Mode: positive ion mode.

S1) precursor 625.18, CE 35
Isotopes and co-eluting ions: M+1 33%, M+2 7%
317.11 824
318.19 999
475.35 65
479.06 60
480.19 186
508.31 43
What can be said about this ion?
Tentative composition C28H33O16+. The call may need more than this one scan. RT = 44.8 min

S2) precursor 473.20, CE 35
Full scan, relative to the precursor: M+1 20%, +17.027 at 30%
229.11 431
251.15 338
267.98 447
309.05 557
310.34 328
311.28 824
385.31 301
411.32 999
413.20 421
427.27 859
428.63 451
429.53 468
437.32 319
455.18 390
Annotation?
Tentative composition C22H33O11+. The call may need more than this one scan. RT = 44.3 min

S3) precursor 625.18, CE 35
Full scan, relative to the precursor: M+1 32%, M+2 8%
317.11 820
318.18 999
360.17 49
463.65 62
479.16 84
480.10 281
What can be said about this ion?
Tentative composition C28H33O16+. The call may need more than this one scan. RT = 44.9 min

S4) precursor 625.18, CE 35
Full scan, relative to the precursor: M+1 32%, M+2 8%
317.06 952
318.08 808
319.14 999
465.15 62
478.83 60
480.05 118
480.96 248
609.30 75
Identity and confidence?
Tentative composition C28H33O16+. The call may need more than this one scan. RT = 44.9 min

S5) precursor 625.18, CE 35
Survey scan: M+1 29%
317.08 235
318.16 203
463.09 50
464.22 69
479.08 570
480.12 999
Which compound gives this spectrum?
Tentative composition C28H33O16+. The call may need more than this one scan. RT = 45.4 min

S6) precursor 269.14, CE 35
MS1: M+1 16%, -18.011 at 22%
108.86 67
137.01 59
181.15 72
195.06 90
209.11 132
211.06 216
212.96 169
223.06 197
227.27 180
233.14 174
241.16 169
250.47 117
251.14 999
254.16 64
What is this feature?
Tentative composition C14H21O5+. The call may need more than this one scan. RT = 44.2 min

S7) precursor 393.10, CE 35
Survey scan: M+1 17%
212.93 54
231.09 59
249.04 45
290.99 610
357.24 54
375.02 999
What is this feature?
Tentative composition C15H21O12+. The call may need more than this one scan. RT = 44.1 min

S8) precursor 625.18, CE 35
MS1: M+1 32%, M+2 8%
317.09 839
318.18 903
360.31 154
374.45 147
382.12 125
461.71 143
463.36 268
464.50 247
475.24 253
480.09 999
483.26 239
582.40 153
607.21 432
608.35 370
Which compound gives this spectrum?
Tentative composition C28H33O16+. The call may need more than this one scan. RT = 44.9 min

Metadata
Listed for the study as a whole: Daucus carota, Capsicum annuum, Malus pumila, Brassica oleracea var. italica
MS platform: LTQ-FT (Thermo Fisher Scientific)
Sample: organism: Citrus sinensis; tissue: peeled fruit; isolate: KDRI2022_SE62_KP011
Study: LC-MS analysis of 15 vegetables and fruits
